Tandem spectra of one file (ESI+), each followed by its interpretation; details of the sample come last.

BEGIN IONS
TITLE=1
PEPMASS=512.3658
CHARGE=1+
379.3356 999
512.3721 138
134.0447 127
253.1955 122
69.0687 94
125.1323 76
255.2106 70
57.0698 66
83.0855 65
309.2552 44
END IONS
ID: Small ions: 125.1323 C9H17+, 83.0855 C6H11+, 69.0687 C5H9+, 57.0698 C4H9+. Formula: undetermined. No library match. Observed at 9.0 min.

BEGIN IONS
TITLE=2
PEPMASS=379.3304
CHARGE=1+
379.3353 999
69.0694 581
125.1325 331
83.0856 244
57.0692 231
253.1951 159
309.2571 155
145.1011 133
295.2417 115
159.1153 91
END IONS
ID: Small ions: 145.1011 C11H13+, 125.1325 C9H17+, 83.0856 C6H11+, 69.0694 C5H9+, 57.0692 C4H9+. Tentative formulas, best first: C23H43N2O2+, score 0.38. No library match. Observed at 9.0 min.

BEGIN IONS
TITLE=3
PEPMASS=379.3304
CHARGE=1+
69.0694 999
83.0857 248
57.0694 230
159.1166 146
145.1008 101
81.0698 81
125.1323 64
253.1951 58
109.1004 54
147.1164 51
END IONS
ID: Small ions: 159.1166 C12H15+, 147.1164 C11H15+, 145.1008 C11H13+, 125.1323 C9H17+, 109.1004 C8H13+, 83.0857 C6H11+, 81.0698 C6H9+, 69.0694 C5H9+, 57.0694 C4H9+. Formula: undetermined. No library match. Observed at 9.0 min.

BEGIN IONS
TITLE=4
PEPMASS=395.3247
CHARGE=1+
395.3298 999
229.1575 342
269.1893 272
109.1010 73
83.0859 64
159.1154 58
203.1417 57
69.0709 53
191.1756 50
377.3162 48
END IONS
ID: Mass differences fit H2O to 377.3162. Tentative formulas, best first: C23H43N2O3+, score 0.64. The first would be C23H42N2O3 as [M+H]+. Under C23H43N2O3+: peaks explained: 377.3162 C23H41N2O2+, 203.1417 C14H19O+, 191.1756 C9H23N2O2+, 109.1010 C8H13+, 83.0859 C6H11+. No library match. Observed at 9.0 min.

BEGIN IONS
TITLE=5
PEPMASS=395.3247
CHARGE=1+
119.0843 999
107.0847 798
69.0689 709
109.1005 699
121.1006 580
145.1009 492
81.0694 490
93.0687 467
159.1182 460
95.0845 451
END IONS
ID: Small ions: 145.1009 C11H13+, 121.1006 C9H13+, 109.1005 C8H13+, 107.0847 C8H11+, 81.0694 C6H9+, 69.0689 C5H9+. Tentative formulas, best first: C23H43N2O3+, score 0.36. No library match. Observed at 9.0 min.

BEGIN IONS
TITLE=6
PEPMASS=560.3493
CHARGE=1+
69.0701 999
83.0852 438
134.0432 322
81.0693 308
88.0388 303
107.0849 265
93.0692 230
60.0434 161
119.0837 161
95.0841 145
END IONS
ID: Small ions: 107.0849 C8H11+, 93.0692 C7H9+, 88.0388 C3H6NO2+, 83.0852 C6H11+, 81.0693 C6H9+, 69.0701 C5H9+, 60.0434 C2H6NO+. Formula: undetermined. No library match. Observed at 9.0 min.

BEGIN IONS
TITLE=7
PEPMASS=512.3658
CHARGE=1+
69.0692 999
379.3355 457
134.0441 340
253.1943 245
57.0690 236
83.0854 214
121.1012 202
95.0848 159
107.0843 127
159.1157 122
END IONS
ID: Small ions: 121.1012 C9H13+, 95.0848 C7H11+, 83.0854 C6H11+, 69.0692 C5H9+, 57.0690 C4H9+. Formula: undetermined. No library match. Observed at 9.0 min.

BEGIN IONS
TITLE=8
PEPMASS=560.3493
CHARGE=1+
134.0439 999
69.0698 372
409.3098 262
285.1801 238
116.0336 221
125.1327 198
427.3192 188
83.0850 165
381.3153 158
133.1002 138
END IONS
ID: Small ions: 133.1002 C10H13+, 125.1327 C9H17+, 116.0336 C4H6NO3+, 83.0850 C6H11+, 69.0698 C5H9+. Tentative formulas, best first: C32H51NO5P+, score 0.08. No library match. Observed at 9.0 min.

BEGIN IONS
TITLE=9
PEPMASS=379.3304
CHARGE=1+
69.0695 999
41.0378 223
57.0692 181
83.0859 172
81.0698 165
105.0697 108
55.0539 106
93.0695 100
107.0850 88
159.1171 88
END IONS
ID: Small ions: 159.1171 C12H15+, 107.0850 C8H11+, 105.0697 C8H9+, 93.0695 C7H9+, 83.0859 C6H11+, 81.0698 C6H9+, 69.0695 C5H9+, 57.0692 C4H9+, 55.0539 C4H7+, 41.0378 C3H5+. Formula: undetermined. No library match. Observed at 9.0 min.

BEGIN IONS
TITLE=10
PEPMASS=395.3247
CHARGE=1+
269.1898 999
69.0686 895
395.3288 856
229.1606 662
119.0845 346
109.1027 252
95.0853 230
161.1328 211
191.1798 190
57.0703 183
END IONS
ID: Small ions: 161.1328 C12H17+, 95.0853 C7H11+, 57.0703 C4H9+. Formula: undetermined. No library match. Observed at 9.0 min.

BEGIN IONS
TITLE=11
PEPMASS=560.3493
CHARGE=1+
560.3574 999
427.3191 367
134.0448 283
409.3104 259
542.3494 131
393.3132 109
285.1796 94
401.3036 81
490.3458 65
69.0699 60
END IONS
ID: Small ions: 69.0699 C5H9+. Formula: undetermined. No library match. Observed at 9.0 min.

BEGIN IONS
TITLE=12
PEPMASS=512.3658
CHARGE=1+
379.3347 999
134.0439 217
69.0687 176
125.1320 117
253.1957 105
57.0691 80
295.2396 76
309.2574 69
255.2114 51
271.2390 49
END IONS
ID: Small ions: 125.1320 C9H17+, 69.0687 C5H9+, 57.0691 C4H9+. Formula: undetermined. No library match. Observed at 9.0 min.

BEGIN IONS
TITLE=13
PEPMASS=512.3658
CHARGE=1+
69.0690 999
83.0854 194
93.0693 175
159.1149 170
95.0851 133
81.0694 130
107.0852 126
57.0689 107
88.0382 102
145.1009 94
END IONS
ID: Small ions: 145.1009 C11H13+, 107.0852 C8H11+, 95.0851 C7H11+, 93.0693 C7H9+, 88.0382 C3H6NO2+, 83.0854 C6H11+, 81.0694 C6H9+, 69.0690 C5H9+, 57.0689 C4H9+. Formula: undetermined. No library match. Observed at 9.0 min.

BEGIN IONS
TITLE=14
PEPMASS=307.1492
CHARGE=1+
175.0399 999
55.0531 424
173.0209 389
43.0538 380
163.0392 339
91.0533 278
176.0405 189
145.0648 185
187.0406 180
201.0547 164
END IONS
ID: Small ions: 55.0531 C4H7+, 43.0538 C3H7+. Formula: undetermined. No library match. Observed at 9.0 min.

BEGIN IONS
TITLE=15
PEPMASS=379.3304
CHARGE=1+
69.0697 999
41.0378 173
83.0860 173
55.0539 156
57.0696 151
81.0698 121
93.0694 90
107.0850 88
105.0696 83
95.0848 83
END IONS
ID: Small ions: 107.0850 C8H11+, 105.0696 C8H9+, 95.0848 C7H11+, 93.0694 C7H9+, 83.0860 C6H11+, 81.0698 C6H9+, 69.0697 C5H9+, 57.0696 C4H9+, 55.0539 C4H7+, 41.0378 C3H5+. Formula: undetermined. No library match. Observed at 9.0 min.

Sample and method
Source: Penicillium atrosanguineum
Instrument: 6545 Q-TOF LC/MS
Preparation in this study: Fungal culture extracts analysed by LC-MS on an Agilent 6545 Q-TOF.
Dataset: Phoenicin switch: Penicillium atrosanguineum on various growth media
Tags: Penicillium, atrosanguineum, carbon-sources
